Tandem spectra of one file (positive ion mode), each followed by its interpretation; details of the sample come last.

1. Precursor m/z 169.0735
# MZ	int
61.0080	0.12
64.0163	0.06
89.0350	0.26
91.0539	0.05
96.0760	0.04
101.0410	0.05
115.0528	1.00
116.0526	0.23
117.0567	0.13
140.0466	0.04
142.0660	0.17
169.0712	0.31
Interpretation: [M+H]+ of C11H8N2; a weak lead is Norharman, c1ccc2c(c1)[nH]c1cnccc12 or something close to it. Class: Indoles and derivatives. It comes off at 66 s.
Structure candidates for C11H8N2 [M+H]+, most likely first: Norharman, c1ccc2c(c1)[nH]c1cnccc12, p=37% | Carboline, c1ccc2c(c1)[nH]c1ncccc12, p=5% | other, p=58%
Peak formulas, by exact mass: 64.0163 = C4H2N+ loss of C7H7N | 91.0539 = C7H7+ loss of C4H2N2 | 115.0528 = C9H7+ loss of C2H2N2 | 142.0660 = C10H8N+ loss of HCN

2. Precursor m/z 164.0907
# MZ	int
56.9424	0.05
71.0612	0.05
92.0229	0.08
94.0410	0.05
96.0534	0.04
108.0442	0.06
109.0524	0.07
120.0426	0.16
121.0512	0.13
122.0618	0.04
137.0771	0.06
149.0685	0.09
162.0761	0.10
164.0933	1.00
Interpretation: Likely 6-dimethylaminopurine, CN(C)c1ncnc2nc[nH]c12 (C7H9N5, [M+H]+). A better scan would help confirm this. It comes off at 31 s.
Structure candidates for C7H9N5 [M+H]+, most likely first: 6-dimethylaminopurine, CN(C)c1ncnc2nc[nH]c12, p=77% | other, p=23%
Peak formulas, by exact mass: 71.0612 = C3H7N2+ loss of C4H3N3 | 92.0229 = C4H2N3+ loss of C3H8N2 | 94.0410 = C4H4N3+ loss of C3H6N2 | 121.0512 = C5H5N4+ loss of C2H5N | 164.0933 = C7H10N5+ (precursor)

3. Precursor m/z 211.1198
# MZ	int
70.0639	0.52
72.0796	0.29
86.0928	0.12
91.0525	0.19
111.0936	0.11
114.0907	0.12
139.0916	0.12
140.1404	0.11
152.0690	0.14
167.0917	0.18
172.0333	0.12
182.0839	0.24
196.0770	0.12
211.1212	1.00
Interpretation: Ion formula probably C14H15N2+. A better scan would help confirm this. It comes off at 81 s.

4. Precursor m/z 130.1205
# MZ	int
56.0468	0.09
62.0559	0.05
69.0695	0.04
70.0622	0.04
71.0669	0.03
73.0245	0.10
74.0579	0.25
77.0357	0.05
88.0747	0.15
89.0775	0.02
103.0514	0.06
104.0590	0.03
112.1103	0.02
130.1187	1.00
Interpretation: Precursor loses C3H6 to 88.0747, C4H8 to 74.0579. Small ions: 112.1103 C7H14N+, 88.0747 C4H10NO+, 69.0695 C5H9+. No confident formula. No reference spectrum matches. It comes off at 72 s.

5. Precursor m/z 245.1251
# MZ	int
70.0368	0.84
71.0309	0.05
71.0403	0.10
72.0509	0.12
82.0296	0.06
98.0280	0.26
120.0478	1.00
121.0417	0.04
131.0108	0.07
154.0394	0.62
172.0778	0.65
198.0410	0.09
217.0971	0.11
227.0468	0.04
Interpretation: Ion formula probably C14H17N2O2+. A better scan would help confirm this. Some main peaks are unassigned, so the spectrum may be mixed. It comes off at 78 s.

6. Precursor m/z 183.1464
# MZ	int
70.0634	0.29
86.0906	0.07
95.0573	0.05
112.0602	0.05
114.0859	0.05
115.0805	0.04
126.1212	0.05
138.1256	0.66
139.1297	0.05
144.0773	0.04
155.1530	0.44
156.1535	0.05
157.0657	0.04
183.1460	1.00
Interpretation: Precursor loses CH3NO to 138.1256. Small ions: 155.1530 C9H19N2+, 70.0634 C4H8N+. Possible markers: 70.0634 (proline immonium). No confident formula. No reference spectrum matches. It comes off at 71 s.

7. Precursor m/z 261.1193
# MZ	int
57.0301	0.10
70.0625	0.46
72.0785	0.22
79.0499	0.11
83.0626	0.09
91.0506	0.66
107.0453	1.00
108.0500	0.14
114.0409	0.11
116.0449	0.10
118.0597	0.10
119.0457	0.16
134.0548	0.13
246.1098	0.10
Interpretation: No confident formula. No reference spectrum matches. It comes off at 60 s.

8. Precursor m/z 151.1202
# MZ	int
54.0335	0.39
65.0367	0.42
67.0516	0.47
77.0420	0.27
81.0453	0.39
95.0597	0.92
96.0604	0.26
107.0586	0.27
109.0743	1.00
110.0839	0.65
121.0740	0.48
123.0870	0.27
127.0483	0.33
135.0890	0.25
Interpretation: Precursor loses C3H6 to 109.0743. No confident formula. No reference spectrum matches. It comes off at 48 s.

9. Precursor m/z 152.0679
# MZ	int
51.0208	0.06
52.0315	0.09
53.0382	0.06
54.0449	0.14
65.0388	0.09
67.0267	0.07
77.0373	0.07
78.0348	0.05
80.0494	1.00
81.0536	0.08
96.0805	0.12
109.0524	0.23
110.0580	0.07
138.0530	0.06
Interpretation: C6H11NNaO2+; most likely C6H11NO2 as [M+Na]+. No structure assigned. A better scan would help confirm this. It comes off at 28 s.
Peak formulas, by exact mass: 53.0382 = C4H5+ loss of C2H6NNaO2 | 65.0388 = C5H5+ loss of CH6NNaO2 | 78.0348 = C5H4N+ loss of CH7NaO2 | 80.0494 = C5H6N+ loss of CH5NaO2 | 138.0530 = C5H9NNaO2+ loss of CH2

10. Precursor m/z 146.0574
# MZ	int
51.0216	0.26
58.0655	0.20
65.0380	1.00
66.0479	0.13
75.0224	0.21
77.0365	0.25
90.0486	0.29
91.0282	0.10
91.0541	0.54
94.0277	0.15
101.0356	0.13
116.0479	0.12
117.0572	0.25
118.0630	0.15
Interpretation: Ion formula probably C7H9NNaO+. A better scan would help confirm this. It comes off at 38 s.
Peak formulas, by exact mass: 58.0655 = C3H8N+ loss of C4HNaO | 65.0380 = C5H5+ loss of C2H4NNaO | 91.0541 = C7H7+ loss of H2NNaO | 94.0277 = C5H4NO+ loss of C2H5Na | 116.0479 = C6H7NNa+ loss of CH2O | 118.0630 = C6H9NNa+ loss of CO

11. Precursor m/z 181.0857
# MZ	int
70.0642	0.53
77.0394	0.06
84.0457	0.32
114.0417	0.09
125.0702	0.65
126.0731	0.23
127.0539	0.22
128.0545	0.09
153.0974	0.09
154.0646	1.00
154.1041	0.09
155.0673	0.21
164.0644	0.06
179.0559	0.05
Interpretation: Precursor loses 3 H2O to 127.0539. Small ions: 70.0642 C4H8N+. Possible markers: 70.0642 (proline immonium). No confident formula. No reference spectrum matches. It comes off at 63 s.

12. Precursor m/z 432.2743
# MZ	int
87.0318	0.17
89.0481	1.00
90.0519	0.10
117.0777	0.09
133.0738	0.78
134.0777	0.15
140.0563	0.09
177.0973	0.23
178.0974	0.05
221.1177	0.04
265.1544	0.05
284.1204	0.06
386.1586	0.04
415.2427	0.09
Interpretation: Ion formula probably C18H42NO10+. A better scan would help confirm this. It comes off at 62 s.
Peak formulas, by exact mass: 221.1177 = C13H17O3+

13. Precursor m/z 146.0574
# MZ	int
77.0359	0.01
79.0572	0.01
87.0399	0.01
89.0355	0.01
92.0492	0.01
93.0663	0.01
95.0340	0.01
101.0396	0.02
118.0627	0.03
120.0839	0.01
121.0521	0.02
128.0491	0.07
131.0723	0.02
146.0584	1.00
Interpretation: Ion formula probably C7H9NNaO+. A better scan would help confirm this. It comes off at 65 s.

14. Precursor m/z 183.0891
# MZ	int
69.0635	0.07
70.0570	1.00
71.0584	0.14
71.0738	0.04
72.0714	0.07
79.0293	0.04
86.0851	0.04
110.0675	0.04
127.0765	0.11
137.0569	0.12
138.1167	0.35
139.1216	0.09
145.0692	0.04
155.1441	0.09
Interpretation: Ion formula probably C12H11N2+. A better scan would help confirm this. Some main peaks are unassigned, so the spectrum may be mixed. It comes off at 70 s.

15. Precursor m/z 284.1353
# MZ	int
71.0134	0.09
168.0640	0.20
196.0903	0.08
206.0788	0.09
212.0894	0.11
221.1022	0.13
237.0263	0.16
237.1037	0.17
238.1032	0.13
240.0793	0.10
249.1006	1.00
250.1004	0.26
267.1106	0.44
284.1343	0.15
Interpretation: C16H18N3O2+; most likely C16H17N3O2 as [M+H]+. No structure assigned. A better scan would help confirm this. It comes off at 64 s.
Peak formulas, by exact mass: 71.0134 = C3H3O2+ | 237.1037 = C15H13N2O+ loss of CH5NO | 249.1006 = C16H13N2O+ loss of H2O + NH3 | 267.1106 = C16H15N2O2+ loss of NH3

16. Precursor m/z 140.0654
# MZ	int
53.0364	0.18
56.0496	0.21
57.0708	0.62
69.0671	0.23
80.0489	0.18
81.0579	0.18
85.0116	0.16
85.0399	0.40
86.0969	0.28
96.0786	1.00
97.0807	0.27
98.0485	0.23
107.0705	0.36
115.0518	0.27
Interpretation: No confident formula. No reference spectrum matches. It comes off at 45 s.

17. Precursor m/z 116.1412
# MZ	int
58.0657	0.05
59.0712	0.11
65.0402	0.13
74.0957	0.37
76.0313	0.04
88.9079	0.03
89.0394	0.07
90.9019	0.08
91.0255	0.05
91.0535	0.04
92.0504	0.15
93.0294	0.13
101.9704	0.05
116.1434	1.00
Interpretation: Small ions: 74.0957 C4H12N+. No confident formula. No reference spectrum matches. It comes off at 30 s.

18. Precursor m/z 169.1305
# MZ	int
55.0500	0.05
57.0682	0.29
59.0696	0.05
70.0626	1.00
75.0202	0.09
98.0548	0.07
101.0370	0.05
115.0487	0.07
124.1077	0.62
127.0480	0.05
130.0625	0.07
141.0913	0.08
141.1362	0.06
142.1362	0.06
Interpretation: Small ions: 57.0682 C4H9+. No confident formula. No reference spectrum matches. It comes off at 61 s.

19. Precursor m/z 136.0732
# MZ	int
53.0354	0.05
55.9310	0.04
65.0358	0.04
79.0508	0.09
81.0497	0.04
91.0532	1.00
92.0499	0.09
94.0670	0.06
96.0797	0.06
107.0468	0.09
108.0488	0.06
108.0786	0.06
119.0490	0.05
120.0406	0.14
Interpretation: Ion formula probably C6H11NNaO+. Another ion of the same compound would help confirm this. It comes off at 59 s.
Peak formulas, by exact mass: 107.0468 = C5H8NaO+ loss of CH3N | 108.0786 = C5H11NNa+ loss of CO | 120.0406 = C5H7NNaO+ loss of CH4

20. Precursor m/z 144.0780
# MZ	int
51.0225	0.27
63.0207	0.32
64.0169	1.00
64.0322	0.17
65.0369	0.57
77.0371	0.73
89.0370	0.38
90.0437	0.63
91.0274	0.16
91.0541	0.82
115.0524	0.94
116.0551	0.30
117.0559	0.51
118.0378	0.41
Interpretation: Small ions: 91.0541 C7H7+. Possible markers: 91.0541 (benzyl or tropylium). No confident formula. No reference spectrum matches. It comes off at 51 s.

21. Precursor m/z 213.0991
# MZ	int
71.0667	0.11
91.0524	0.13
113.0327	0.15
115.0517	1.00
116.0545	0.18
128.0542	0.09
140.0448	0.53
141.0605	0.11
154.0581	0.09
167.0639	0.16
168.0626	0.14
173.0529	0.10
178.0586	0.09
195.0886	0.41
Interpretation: Composition C13H13N2O+; not identified further. A better scan would help confirm this. Some main peaks are unassigned, so the spectrum may be mixed. It comes off at 68 s.

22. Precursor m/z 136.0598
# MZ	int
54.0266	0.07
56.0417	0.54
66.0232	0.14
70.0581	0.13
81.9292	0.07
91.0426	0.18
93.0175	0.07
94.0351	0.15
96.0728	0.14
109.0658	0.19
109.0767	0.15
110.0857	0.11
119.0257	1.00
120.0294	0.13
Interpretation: No confident formula. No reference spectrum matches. It comes off at 69 s.

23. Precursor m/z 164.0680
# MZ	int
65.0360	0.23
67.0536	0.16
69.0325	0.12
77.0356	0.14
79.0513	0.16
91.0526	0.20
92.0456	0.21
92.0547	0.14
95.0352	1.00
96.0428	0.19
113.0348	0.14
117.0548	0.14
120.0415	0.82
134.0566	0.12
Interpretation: Precursor loses CH2O to 134.0566. No confident formula. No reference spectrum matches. It comes off at 67 s.

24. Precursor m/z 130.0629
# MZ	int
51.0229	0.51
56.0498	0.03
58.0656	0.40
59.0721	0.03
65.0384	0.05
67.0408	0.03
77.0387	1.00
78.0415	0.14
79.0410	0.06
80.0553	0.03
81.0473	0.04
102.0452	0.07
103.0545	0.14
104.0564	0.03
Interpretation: Small ions: 77.0387 C6H5+, 58.0656 C3H8N+, 51.0229 C4H3+. No confident formula. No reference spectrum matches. It comes off at 46 s.

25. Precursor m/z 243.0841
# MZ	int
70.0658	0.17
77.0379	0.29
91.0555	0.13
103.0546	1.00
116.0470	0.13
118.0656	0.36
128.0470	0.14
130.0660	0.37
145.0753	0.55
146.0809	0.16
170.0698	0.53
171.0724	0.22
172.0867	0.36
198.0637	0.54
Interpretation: Likely lumichrome, Cc1cc2nc3[nH]c(=O)[nH]c(=O)c3nc2cc1C (C12H10N4O2, [M+H]+). Class: Pteridines and derivatives. It comes off at 80 s.
Structure candidates for C12H10N4O2 [M+H]+, most likely first: lumichrome, Cc1cc2nc3[nH]c(=O)[nH]c(=O)c3nc2cc1C, p=76% | 6,9-dimethyl-1H-benzo[g]pteridine-2,4-dione, Cc1ccc(C)c2nc3c(=O)[nH]c(=O)[nH]c3nc12, p=5% | other, p=19%
Peak formulas, by exact mass: 77.0379 = C6H5+ phenyl | 91.0555 = C7H7+ loss of C5H4N4O2 | 103.0546 = C8H7+ loss of C4H4N4O2 | 118.0656 = C8H8N+ loss of C4H3N3O2 | 130.0660 = C9H8N+ loss of C3H3N3O2 | 145.0753 = C9H9N2+ loss of C3H2N2O2 | 170.0698 = C10H8N3+ loss of C2H3NO2 | 172.0867 = C10H10N3+ loss of C2HNO2 | 198.0637 = C11H8N3O+ loss of CH3NO

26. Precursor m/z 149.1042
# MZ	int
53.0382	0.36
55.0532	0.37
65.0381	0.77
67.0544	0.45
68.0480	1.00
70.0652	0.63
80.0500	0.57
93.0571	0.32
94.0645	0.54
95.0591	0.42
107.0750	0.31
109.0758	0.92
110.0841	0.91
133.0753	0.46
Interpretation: Small ions: 70.0652 C4H8N+, 67.0544 C5H7+, 55.0532 C4H7+. Possible markers: 70.0652 (proline immonium). No confident formula. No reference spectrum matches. It comes off at 46 s.

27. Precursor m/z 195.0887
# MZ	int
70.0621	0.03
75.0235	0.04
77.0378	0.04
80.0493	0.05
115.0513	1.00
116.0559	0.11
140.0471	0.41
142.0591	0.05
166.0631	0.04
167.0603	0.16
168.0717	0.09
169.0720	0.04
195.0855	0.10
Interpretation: Ion formula probably C13H11N2+. A better scan would help confirm this. Some main peaks are unassigned, so the spectrum may be mixed. It comes off at 68 s.

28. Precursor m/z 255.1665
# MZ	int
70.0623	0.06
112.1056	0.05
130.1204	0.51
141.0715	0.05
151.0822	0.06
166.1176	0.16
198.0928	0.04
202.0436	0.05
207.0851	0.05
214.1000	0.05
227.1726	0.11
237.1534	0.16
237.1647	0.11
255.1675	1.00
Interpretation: Ion formula probably C13H23N2O3+. A better scan would help confirm this. It comes off at 72 s.

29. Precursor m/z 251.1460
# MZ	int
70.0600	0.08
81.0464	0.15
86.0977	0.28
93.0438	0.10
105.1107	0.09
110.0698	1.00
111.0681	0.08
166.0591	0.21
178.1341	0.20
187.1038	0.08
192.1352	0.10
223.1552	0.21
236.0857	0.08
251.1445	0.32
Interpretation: Small ions: 86.0977 C5H12N+. Possible markers: 86.0977 (leucine or isoleucine immonium). Formula candidates: C10H20N4NaO2+ (65% of fragment height). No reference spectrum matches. It comes off at 24 s.

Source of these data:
Organism or sample type: Antarctic bacteria
MS platform: Agilent QTOF
Preparation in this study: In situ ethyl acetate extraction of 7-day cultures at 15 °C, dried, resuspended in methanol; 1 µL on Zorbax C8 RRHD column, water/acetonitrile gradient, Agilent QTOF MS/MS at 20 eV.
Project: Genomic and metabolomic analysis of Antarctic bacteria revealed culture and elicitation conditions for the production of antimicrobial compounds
Tags: Metabolome, Antarctic, Bacteria
